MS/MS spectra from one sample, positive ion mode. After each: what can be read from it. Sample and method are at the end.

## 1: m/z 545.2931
#1 113.072 : 7 [C5H9N2O+]
#2 119.083 : 31 [C4H11N2O2+]
#3 138.046 : 6
#4 167.080 : 8
#5 171.113 : 14 [C8H15N2O2+]
#6 178.056 : 7
#7 186.092 : 7 [C12H12NO+]
#8 195.078 : 14
#9 202.119 : 8 [C8H16N3O3+]
#10 213.087 : 7
#11 215.139 : 100 [C10H19N2O3+]
#12 216.142 : 12
#13 217.083 : 8
#14 227.149 : 8
#15 230.115 : 42
#16 231.114 : 9
#17 236.083 : 6 [C14H10N3O+]
#18 251.096 : 8
#19 252.103 : 7 [C16H14NO2+]
#20 255.129 : 7 [C7H19N4O6+]
#21 264.140 : 7 [C18H18NO+]
#22 316.111 : 6
#23 316.192 : 28 [C19H26NO3+]
#24 317.181 : 8
#25 319.144 : 6 [C8H23N4O9+]
#26 331.158 : 14
#27 426.243 : 7 [C17H36N3O9+]
#28 465.247 : 7 [C21H33N6O6+ (C2H8O3 lost)]
Best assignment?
C23H41N6O9+; most likely C23H40N6O9 as [M+H]+. No structure assigned. A better scan would help confirm this. RT 109 s.
Possible structures for C23H40N6O9 [M+H]+ (probability): CC(C)C(NC(=O)C1CCCN1C(=O)C(NC(=O)C(CCC(N)=O)NC(=O)C(N)C(C)O)C(C)O)C(=O)O (in silico), p=0.18; not listed, p=0.82

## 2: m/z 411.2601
#1 72.082 : 6 [C4H10N+]
#2 116.074 : 5
#3 134.076 : 4
#4 147.079 : 3
#5 154.055 : 7
#6 162.076 : 4 [C6H12NO4+]
#7 171.142 : 19
#8 172.060 : 4 [C7H10NO4+]
#9 172.152 : 5
#10 201.074 : 4
#11 205.088 : 4
#12 208.066 : 5
#13 211.102 : 6 [C5H15N4O5+]
#14 212.131 : 4
#15 213.123 : 100 [C10H17N2O3+]
#16 214.126 : 11
#17 215.135 : 8
#18 217.230 : 5
#19 229.161 : 4
#20 244.130 : 35 [C10H18N3O4+]
#21 247.119 : 6
#22 255.109 : 5 [C10H15N4O4+]
#23 261.120 : 4
#24 290.148 : 4
#25 310.111 : 6
#26 312.180 : 5 [C16H26NO5+ (C4H9N3 lost)]
#27 321.152 : 4
#28 347.071 : 6
Best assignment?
[M+H]+ of C20H34N4O5; a weak lead is CC(C)C(N)C(=O)NC(C(=O)N1CCCC1C(=O)N1CCCC1C(=O)O)C(C)C or something close to it. A better scan would help confirm this. RT 113 s.
Possible structures for C20H34N4O5 [M+H]+ (probability): CC(C)C(N)C(=O)NC(C(=O)N1CCCC1C(=O)N1CCCC1C(=O)O)C(C)C, p=0.50; not listed, p=0.50

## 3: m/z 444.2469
#1 72.070 : 4
#2 101.067 : 7
#3 130.053 : 4
#4 131.023 : 4
#5 147.078 : 16 [C5H11N2O3+]
#6 156.079 : 6
#7 160.110 : 5
#8 169.104 : 5
#9 173.129 : 12 [C8H17N2O2+]
#10 174.056 : 5 [C10H8NO2+]
#11 185.173 : 6
#12 200.105 : 5
#13 212.094 : 4
#14 213.124 : 11 [C10H17N2O3+]
#15 227.104 : 8 [C10H15N2O4+]
#16 229.123 : 8 [C15H17O2+]
#17 230.119 : 34 [C14H16NO2+]
#18 231.100 : 38
#19 232.094 : 6
#20 235.124 : 5 [C16H15N2+]
#21 240.135 : 4 [C11H18N3O3+]
#22 244.130 : 100 [C10H18N3O4+]
#23 245.133 : 6
#24 263.103 : 7
#25 298.074 : 6
#26 317.098 : 6
#27 323.131 : 5
#28 328.205 : 5 [C12H30N3O7+]
Annotation?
C19H34N5O7+; most likely C19H33N5O7 as [M+H]+. No structure assigned. A better scan would help confirm this. RT 114 s.
Possible structures for C19H33N5O7 [M+H]+ (probability): CC(C)C(NC(=O)C(N)C(C)O)C(=O)N1CCCC1C(=O)NC(CCC(N)=O)C(=O)O (in silico), p=0.06; CCC(C)C(NC(=O)C(N)CO)C(=O)N1CCCC1C(=O)NC(CCC(N)=O)C(=O)O (in silico), p=0.04; not listed, p=0.90

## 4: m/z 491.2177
#1 120.075 : 5
#2 126.059 : 8
#3 136.076 : 11 [C8H10NO+]
#4 148.043 : 5 [C5H10NO2S+]
#5 151.079 : 5 [C6H15O2S+]
#6 154.050 : 8 [C7H8NO3+]
#7 164.036 : 9
#8 171.075 : 23 [C7H11N2O3+]
#9 181.093 : 14 [C4H13N4O4+]
#10 182.045 : 32 [C8H8NO4+]
#11 183.154 : 8
#12 190.057 : 4
#13 215.144 : 5
#14 218.129 : 4 [C12H16N3O+]
#15 229.154 : 100 [C11H21N2O3+]
#16 230.158 : 10
#17 235.075 : 4
#18 244.134 : 16
#19 246.045 : 6
#20 246.138 : 4
#21 263.067 : 16
#22 285.132 : 5
#23 294.092 : 5 [C9H16N3O8+]
#24 320.090 : 5 [C11H18N3O6S+]
#25 341.183 : 10
#26 342.179 : 6 [C19H24N3O3+]
#27 342.950 : 5
#28 409.197 : 5
Identity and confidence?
Tentative composition C20H35N4O8S+. RT 115 s.
Possible structures for C20H34N4O8S [M+H]+ (probability): CC(C)CC(NC(=O)C1CCCN1C(=O)C(CC(=O)O)NC(=O)C(N)CCS(C)=O)C(=O)O (in silico), p=0.13; not listed, p=0.87

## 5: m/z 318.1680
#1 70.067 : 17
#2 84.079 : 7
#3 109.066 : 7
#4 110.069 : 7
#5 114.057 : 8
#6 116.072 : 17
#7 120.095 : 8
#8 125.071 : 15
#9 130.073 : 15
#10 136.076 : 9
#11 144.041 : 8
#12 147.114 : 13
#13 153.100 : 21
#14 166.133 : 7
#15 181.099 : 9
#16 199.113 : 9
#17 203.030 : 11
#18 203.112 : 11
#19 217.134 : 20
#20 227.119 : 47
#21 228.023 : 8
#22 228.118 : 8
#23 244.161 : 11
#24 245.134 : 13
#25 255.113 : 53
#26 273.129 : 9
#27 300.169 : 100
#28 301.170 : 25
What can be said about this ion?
Tentative composition C18H24NO4+. A better scan would help confirm this. Much of the strong signal is not assigned to this ion. RT 119 s.

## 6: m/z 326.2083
#1 70.066 : 54 [C4H8N+]
#2 84.044 : 7 [C4H6NO+]
#3 86.096 : 54 [C5H12N+]
#4 110.076 : 11
#5 116.005 : 13
#6 116.070 : 22 [C5H10NO2+]
#7 136.076 : 10 [C8H10NO+]
#8 163.034 : 7
#9 167.071 : 7 [C9H11O3+]
#10 169.133 : 9 [C9H17N2O+]
#11 174.043 : 12
#12 177.079 : 8
#13 181.107 : 9
#14 183.146 : 27
#15 185.167 : 18
#16 186.167 : 11
#17 190.030 : 10
#18 208.111 : 15 [C15H14N+]
#19 213.123 : 100 [C10H17N2O3+]
#20 214.128 : 13
#21 215.137 : 10 [C10H19N2O3+]
#22 217.108 : 9
#23 222.057 : 10
#24 229.152 : 21 [C11H21N2O3+ (C5H7NO lost)]
#25 232.142 : 8 [C13H18N3O+ (C3H10O3 lost)]
#26 253.127 : 10
#27 282.158 : 12
#28 322.180 : 8
What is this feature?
C16H28N3O4+; most likely C16H27N3O4 as [M+H]+. No structure assigned. RT 121 s.
Possible structures for C16H27N3O4 [M+H]+ (probability): Ile-Pro-Pro, CCC(C)C(N)C(=O)N1CCCC1C(=O)N1CCCC1C(=O)O, p=0.31; Leu-Pro-Pro, CC(C)CC(N)C(=O)N1CCCC1C(=O)N1CCCC1C(=O)O, p=0.29; Pro-Ile-Pro, CCC(C)C(NC(=O)C1CCCN1)C(=O)N1CCCC1C(=O)O, p=0.03; not listed, p=0.37

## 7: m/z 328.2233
#1 70.065 : 10 [C4H8N+]
#2 85.046 : 16
#3 86.096 : 28 [C5H12N+]
#4 116.072 : 19 [C5H10NO2+]
#5 138.999 : 10
#6 147.102 : 13 [C7H15O3+]
#7 166.142 : 12
#8 169.136 : 17
#9 170.134 : 16
#10 181.098 : 20 [C9H13N2O2+]
#11 183.149 : 51 [C10H19N2O+]
#12 184.155 : 10
#13 185.159 : 10
#14 191.073 : 12
#15 199.108 : 11 [C9H15N2O3+]
#16 208.104 : 31
#17 211.144 : 14 [C11H19N2O2+]
#18 213.122 : 40 [C10H17N2O3+]
#19 215.140 : 28 [C10H19N2O3+]
#20 221.090 : 11
#21 229.156 : 100 [C11H21N2O3+ (C5H9NO lost)]
#22 230.162 : 15
#23 276.175 : 40
#24 294.180 : 12 [C15H24N3O3+ (CH6O lost)]
#25 297.183 : 11 [C15H25N2O4+ (CH5N lost)]
#26 321.193 : 17
#27 322.187 : 20
#28 325.059 : 9
What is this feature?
Tentative composition C16H30N3O4+. RT 126 s.
Possible structures for C16H29N3O4 [M+H]+ (probability): CCC(C)C(NC(=O)C1CCCN1C(=O)C(N)C(C)C)C(=O)O, p=0.19; Ile-Pro-Val, CCC(C)C(N)C(=O)N1CCCC1C(=O)NC(C(=O)O)C(C)C, p=0.11; Diprotin B, CC(C)CC(NC(=O)C1CCCN1C(=O)C(N)C(C)C)C(=O)O, p=0.06; Leu-Pro-Val, CC(C)CC(N)C(=O)N1CCCC1C(=O)NC(C(=O)O)C(C)C, p=0.04; not listed, p=0.60

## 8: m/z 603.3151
#1 110.076 : 3
#2 130.050 : 3
#3 136.075 : 7 [C8H10NO+]
#4 137.079 : 5
#5 147.076 : 16 [C5H11N2O3+]
#6 169.134 : 11 [C9H17N2O+]
#7 183.148 : 3
#8 197.132 : 11 [C15H17+]
#9 198.131 : 4
#10 205.063 : 3
#11 217.110 : 4
#12 227.106 : 3
#13 228.101 : 3
#14 233.127 : 12
#15 239.117 : 3
#16 244.130 : 100 [C10H18N3O4+]
#17 245.128 : 13 [C14H17N2O2+]
#18 261.126 : 8
#19 277.106 : 3
#20 326.166 : 10
#21 340.147 : 3
#22 360.189 : 7
#23 395.131 : 3
#24 407.192 : 12
#25 408.192 : 3
#26 461.241 : 5
#27 489.263 : 5
#28 504.240 : 4
Best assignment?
[M+H]+ of C29H42N6O8; probably CC(C)C(N)C(=O)N1CCCC1C(=O)NC(Cc1ccc(O)cc1)C(=O)N1CCCC1C(=O)NC(CCC(N)=O)C(=O)O or a near isomer. Class: Polypeptides. RT 128 s.
Possible structures for C29H42N6O8 [M+H]+ (probability): CC(C)C(N)C(=O)N1CCCC1C(=O)NC(Cc1ccc(O)cc1)C(=O)N1CCCC1C(=O)NC(CCC(N)=O)C(=O)O, p=0.75; not listed, p=0.25

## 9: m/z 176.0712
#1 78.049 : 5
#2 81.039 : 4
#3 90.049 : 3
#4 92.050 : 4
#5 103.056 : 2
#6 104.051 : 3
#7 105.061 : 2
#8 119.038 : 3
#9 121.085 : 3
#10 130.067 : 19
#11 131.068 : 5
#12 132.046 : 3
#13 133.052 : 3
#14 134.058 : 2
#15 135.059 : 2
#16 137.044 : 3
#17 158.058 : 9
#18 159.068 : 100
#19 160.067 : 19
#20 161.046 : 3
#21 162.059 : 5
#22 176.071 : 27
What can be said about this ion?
Probably not a sample metabolite as such: calcium adduct ion, CaC7H15NNa+. RT 134 s.

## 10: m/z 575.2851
#1 70.066 : 7 [C4H8N+]
#2 115.087 : 19 [C5H11N2O+]
#3 120.082 : 18 [C8H10N+]
#4 126.054 : 17 [C6H8NO2+]
#5 129.061 : 9
#6 167.121 : 8
#7 187.107 : 7 [C8H15N2O3+]
#8 195.112 : 14 [C10H15N2O2+]
#9 198.090 : 11
#10 217.134 : 100 [C13H17N2O+]
#11 218.134 : 14
#12 226.122 : 36 [C15H16NO+]
#13 230.114 : 10 [C9H16N3O4+]
#14 234.108 : 32 [C8H16N3O5+]
#15 244.132 : 12
#16 245.128 : 65 [C14H17N2O2+]
#17 261.130 : 7
#18 323.171 : 13
#19 331.160 : 61
#20 332.159 : 12
#21 333.025 : 8
#22 360.182 : 7 [C20H26NO5+]
#23 410.210 : 11
#24 428.210 : 77
#25 429.205 : 28
#26 430.209 : 7
#27 446.171 : 8
#28 575.282 : 11 [C27H39N6O8+ (precursor)]
Best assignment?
Tentative composition C27H39N6O8+. A better scan would help confirm this. RT 136 s.
Possible structures for C27H38N6O8 [M+H]+ (probability): NC(=O)CCC(NC(=O)C1CCCN1C(=O)C1CCCN1C(=O)C(N)Cc1ccccc1)C(=O)NC(CO)C(=O)O, p=0.48; not listed, p=0.52

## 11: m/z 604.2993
#1 70.066 : 11 [C4H8N+]
#2 72.086 : 18
#3 116.076 : 14
#4 136.073 : 30 [C3H10N3O3+]
#5 137.082 : 12
#6 147.054 : 15 [C8H7N2O+]
#7 169.134 : 60 [C9H17N2O+]
#8 184.045 : 12
#9 185.090 : 17
#10 197.131 : 57 [C15H17+]
#11 227.103 : 37 [C10H15N2O4+]
#12 229.122 : 38 [C15H17O2+]
#13 230.117 : 13 [C14H16NO2+]
#14 233.127 : 66
#15 234.130 : 40 [C17H16N+]
#16 244.131 : 45
#17 258.152 : 10 [C16H20NO2+]
#18 261.127 : 98 [C19H17O+]
#19 262.126 : 15 [C11H20NO6+]
#20 302.159 : 11
#21 315.176 : 10
#22 326.174 : 100
#23 332.199 : 13
#24 342.164 : 16
#25 360.195 : 38
#26 441.223 : 17
#27 461.253 : 31
#28 489.229 : 37 [C24H33N4O7+]
Best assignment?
C29H42N5O9+; most likely C29H41N5O9 as [M+H]+. No structure assigned. RT 138 s.
Possible structures for C29H41N5O9 [M+H]+ (probability): beta-casochemotide-1, CC(C)C(NC(=O)C1CCCN1C(=O)C(N)Cc1ccc(O)cc1)C(=O)NC(CCC(=O)O)C(=O)N1CCCC1C(=O)O, p=0.38; not listed, p=0.62

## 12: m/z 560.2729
#1 120.077 : 2
#2 141.102 : 23 [C7H13N2O+]
#3 169.098 : 43 [C8H13N2O2+]
#4 181.097 : 3
#5 199.108 : 3
#6 217.130 : 7 [C8H17N4O3+]
#7 245.113 : 100 [C10H17N2O5+]
#8 246.119 : 12
#9 247.122 : 3
#10 263.138 : 3
#11 298.162 : 2
#12 316.164 : 7
#13 392.186 : 7
#14 393.193 : 2
#15 413.214 : 4
#16 489.239 : 3
#17 560.272 : 3 [C27H38N5O8+ (precursor)]
What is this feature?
[M+H]+ of C27H37N5O8; probably CC(N)C(=O)N1CCCC1C(=O)NC(Cc1ccccc1)C(=O)N1CCCC1C(=O)NC(CCC(=O)O)C(=O)O or a near isomer. Class: Polypeptides. RT 140 s.
Possible structures for C27H37N5O8 [M+H]+ (probability): CC(N)C(=O)N1CCCC1C(=O)NC(Cc1ccccc1)C(=O)N1CCCC1C(=O)NC(CCC(=O)O)C(=O)O, p=0.75; not listed, p=0.25

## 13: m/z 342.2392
#1 69.067 : 6
#2 70.066 : 4
#3 164.086 : 5
#4 166.084 : 4 [C9H12NO2+]
#5 176.071 : 3
#6 181.088 : 5
#7 183.143 : 14
#8 197.170 : 6
#9 199.176 : 4
#10 200.081 : 5
#11 201.128 : 3
#12 211.148 : 5 [C16H19+]
#13 224.104 : 6
#14 229.156 : 100
#15 230.160 : 27
#16 231.134 : 3
#17 234.128 : 4
#18 239.109 : 4
#19 254.092 : 3
#20 260.122 : 4
#21 270.085 : 3
#22 272.173 : 4
#23 274.133 : 5
#24 281.121 : 5
#25 308.060 : 5
#26 320.124 : 4
#27 339.148 : 4
Which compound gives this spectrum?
[M+H]+ of C17H31N3O4; probably diprotin A, CCC(C)C(N)C(=O)N1CCCC1C(=O)NC(C(=O)O)C(C)CC or a near isomer. RT 140 s.
Possible structures for C17H31N3O4 [M+H]+ (probability): diprotin A, CCC(C)C(N)C(=O)N1CCCC1C(=O)NC(C(=O)O)C(C)CC, p=0.38; Ile-Pro-Leu, CCC(C)C(N)C(=O)N1CCCC1C(=O)NC(CC(C)C)C(=O)O, p=0.06; Leu-Pro-Ile, CCC(C)C(NC(=O)C1CCCN1C(=O)C(N)CC(C)C)C(=O)O, p=0.05; not listed, p=0.51

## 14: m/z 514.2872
#1 70.066 : 8 [C4H8N+]
#2 72.081 : 7 [C4H10N+]
#3 86.096 : 8 [C5H12N+]
#4 114.057 : 13
#5 132.105 : 11
#6 141.073 : 15
#7 155.081 : 8 [C7H11N2O2+]
#8 159.075 : 16
#9 187.069 : 18
#10 205.125 : 8
#11 226.180 : 7 [C13H24NO2+]
#12 229.155 : 100 [C11H21N2O3+]
#13 230.159 : 12
#14 231.085 : 7
#15 241.768 : 7
#16 256.110 : 9
#17 284.125 : 23 [C12H18N3O5+]
#18 285.121 : 17 [C11H17N4O5+]
#19 299.043 : 7
#20 300.146 : 7 [C14H22NO6+]
#21 305.114 : 7
#22 325.105 : 8 [C14H17N2O7+]
#23 331.097 : 10
#24 355.193 : 7
#25 364.685 : 7
#26 383.198 : 7 [C22H27N2O4+]
#27 415.206 : 12 [C19H31N2O8+ (C4H9N3 lost)]
#28 496.185 : 12
Annotation?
C23H40N5O8+; most likely C23H39N5O8 as [M+H]+. No structure assigned. A better scan would help confirm this. RT 141 s.

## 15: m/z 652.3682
#1 169.125 : 9
#2 195.114 : 10 [C10H15N2O2+]
#3 206.094 : 12
#4 207.099 : 12
#5 209.115 : 10
#6 212.150 : 9 [C9H18N5O+]
#7 217.119 : 46
#8 226.117 : 26 [C10H16N3O3+]
#9 230.108 : 11
#10 244.132 : 27
#11 272.110 : 11
#12 276.182 : 10
#13 310.201 : 9
#14 314.170 : 100
#15 315.178 : 26
#16 321.185 : 12
#17 322.172 : 14
#18 323.179 : 9
#19 323.670 : 11
#20 339.201 : 22
#21 376.193 : 10
#22 425.270 : 11
#23 440.219 : 11
#24 483.208 : 12 [C21H31N4O9+]
#25 533.282 : 10
#26 597.271 : 12
#27 634.365 : 11
#28 635.340 : 10 [C30H47N6O9+ (NH3 lost)]
Best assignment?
C30H50N7O9+; most likely C30H49N7O9 as [M+H]+. No structure assigned. A better scan would help confirm this. RT 141 s.
Possible structures for C30H49N7O9 [M+H]+ (probability): CC(C)CC(NC(=O)C1CCCN1C(=O)C(N)CCC(N)=O)C(=O)N1CCCC1C(=O)N1CCCC1C(=O)NC(C(=O)O)C(C)O (in silico), p=0.11; not listed, p=0.89

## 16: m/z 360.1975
#1 70.064 : 13 [C4H8N+]
#2 86.096 : 9 [C5H12N+]
#3 104.053 : 12 [C4H10NS+]
#4 105.059 : 4
#5 110.029 : 5
#6 136.009 : 5
#7 156.102 : 5 [C8H14NO2+]
#8 163.124 : 6 [C10H15N2+]
#9 168.989 : 6
#10 183.150 : 10 [C10H19N2O+]
#11 185.047 : 5
#12 188.050 : 5
#13 199.081 : 5 [C10H15O2S+]
#14 210.075 : 6 [C10H12NO4+]
#15 213.122 : 11 [C10H17N2O3+]
#16 214.122 : 10 [C14H16NO+]
#17 216.104 : 6
#18 217.132 : 5 [C13H17N2O+]
#19 218.109 : 6
#20 220.143 : 5 [C12H18N3O+]
#21 224.095 : 7 [C8H18NO4S+]
#22 229.155 : 100 [C11H21N2O3+]
#23 230.154 : 15 [C15H20NO+]
#24 245.129 : 5
#25 257.077 : 6
#26 263.136 : 4 [C14H19N2O3+ (C2H11NOS lost)]
#27 314.934 : 6
#28 341.182 : 4
Annotation?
Tentative composition C16H30N3O4S+. RT 142 s.
Possible structures for C16H29N3O4S [M+H]+ (probability): Met-Pro-Ile, CCC(C)C(NC(=O)C1CCCN1C(=O)C(N)CCSC)C(=O)O, p=0.36; CSCCC(N)C(=O)N1CCC(C(=O)NC(C(=O)O)C(C)C)CC1, p=0.06; Met-Pro-Leu, CSCCC(N)C(=O)N1CCCC1C(=O)NC(CC(C)C)C(=O)O, p=0.04; not listed, p=0.54

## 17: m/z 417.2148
#1 70.064 : 13 [C4H8N+]
#2 71.072 : 7
#3 104.055 : 12
#4 116.070 : 8 [C5H10NO2+]
#5 120.081 : 30 [C8H10N+]
#6 123.021 : 6
#7 127.086 : 48 [C6H11N2O+]
#8 137.104 : 8
#9 155.082 : 100 [C7H11N2O2+]
#10 166.068 : 7
#11 170.059 : 10 [C11H8NO+]
#12 202.103 : 13
#13 210.093 : 7 [C14H12NO+]
#14 215.009 : 7
#15 217.136 : 11
#16 223.075 : 7 [C15H11O2+]
#17 229.121 : 7
#18 239.129 : 8
#19 244.165 : 16 [C11H22N3O3+]
#20 245.129 : 14 [C14H17N2O2+]
#21 263.134 : 10 [C9H19N4O5+]
#22 284.179 : 8 [C17H22N3O+]
#23 294.136 : 8
#24 302.148 : 12 [C16H20N3O3+]
#25 340.417 : 9
#26 341.170 : 7
#27 344.132 : 7
#28 358.154 : 7
What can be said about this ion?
C21H29N4O5+; most likely C21H28N4O5 as [M+H]+. No structure assigned. A better scan would help confirm this. RT 142 s.
Possible structures for C21H28N4O5 [M+H]+ (probability): NC(Cc1ccccc1)C(=O)N1CCCC1C(=O)NCC(=O)N1CCCC1C(=O)O, p=0.08; O=C(CNC(=O)C1CCCN1)NC(Cc1ccccc1)C(=O)N1CCCC1C(=O)O (in silico), p=0.04; NCC(=O)N1CCCC1C(=O)NC(Cc1ccccc1)C(=O)N1CCCC1C(=O)O (in silico), p=0.03; not listed, p=0.85

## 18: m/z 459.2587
#1 70.068 : 13
#2 126.059 : 14
#3 138.924 : 9
#4 157.097 : 22 [C7H13N2O2+]
#5 167.096 : 9
#6 169.136 : 49
#7 183.144 : 15
#8 195.108 : 11 [C5H15N4O4+]
#9 197.127 : 24 [C10H17N2O2+]
#10 198.120 : 14
#11 205.098 : 29 [C11H13N2O2+]
#12 215.140 : 10 [C10H19N2O3+]
#13 220.105 : 10
#14 229.155 : 85 [C11H21N2O3+]
#15 242.154 : 9 [C16H20NO+]
#16 245.125 : 10 [C9H17N4O4+]
#17 248.060 : 11
#18 252.054 : 10
#19 262.142 : 10
#20 263.137 : 100
#21 264.142 : 11
#22 291.105 : 10
#23 340.182 : 10 [C23H22N3+]
#24 357.202 : 9
#25 360.191 : 64 [C19H26N3O4+ (C5H9NO lost)]
#26 361.197 : 11
#27 430.240 : 11
#28 446.104 : 10
Annotation?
Tentative composition C24H35N4O5+. A better scan would help confirm this. RT 143 s.
Possible structures for C24H34N4O5 [M+H]+ (probability): CC(C)C(N)C(=O)N1CCCC1C(=O)N1CCCC1C(=O)NC(Cc1ccccc1)C(=O)O (in silico), p=0.08; CC(C)C(N)C(=O)N1CCCC1C(=O)NC(Cc1ccccc1)C(=O)N1CCCC1C(=O)O (in silico), p=0.05; not listed, p=0.87

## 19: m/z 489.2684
#1 70.063 : 14
#2 116.074 : 10
#3 117.072 : 10
#4 136.076 : 41 [C8H10NO+]
#5 141.103 : 10 [C7H13N2O+]
#6 142.051 : 11 [C6H8NO3+]
#7 183.148 : 40 [C10H19N2O+]
#8 184.155 : 11
#9 203.076 : 10 [C6H11N4O4+]
#10 211.145 : 52 [C11H19N2O2+]
#11 212.142 : 28
#12 213.122 : 11 [C10H17N2O3+]
#13 229.155 : 15 [C11H21N2O3+]
#14 233.129 : 100 [C13H17N2O2+]
#15 234.133 : 11
#16 235.144 : 11 [C13H19N2O2+]
#17 244.138 : 22
#18 245.123 : 50 [C9H17N4O4+]
#19 261.124 : 53 [C14H17N2O3+]
#20 263.136 : 16
#21 279.141 : 33 [C19H19O2+]
#22 301.074 : 10
#23 341.184 : 26
#24 358.190 : 10 [C23H24N3O+]
#25 376.176 : 16 [C20H26NO6+]
#26 377.195 : 16
#27 429.223 : 13
#28 443.228 : 10 [C23H31N4O5+ (C2H6O lost)]
Best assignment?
[M+H]+ of C25H36N4O6; a weak lead is CC(C)CC(N)C(=O)N1CCCC1C(=O)NC(Cc1ccc(O)cc1)C(=O)N1CCCC1C(=O)O or something close to it. Class: Polypeptides. A better scan would help confirm this. RT 143 s.
Possible structures for C25H36N4O6 [M+H]+ (probability): CC(C)CC(N)C(=O)N1CCCC1C(=O)NC(Cc1ccc(O)cc1)C(=O)N1CCCC1C(=O)O, p=0.27; CCC(C)C(N)C(=O)N1CCCC1C(=O)NC(Cc1ccc(O)cc1)C(=O)N1CCCC1C(=O)O (in silico), p=0.04; not listed, p=0.69

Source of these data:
Source: Pseudomonas aeruginosa
Mass spectrometer: microTOF LC
Preparation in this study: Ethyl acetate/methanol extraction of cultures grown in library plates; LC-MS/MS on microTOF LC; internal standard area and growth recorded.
Strain: PA14
Genotype: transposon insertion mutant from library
Extract: ethyl acetate/methanol
Project: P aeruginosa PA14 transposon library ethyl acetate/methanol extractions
Tags: proteomics
MassIVE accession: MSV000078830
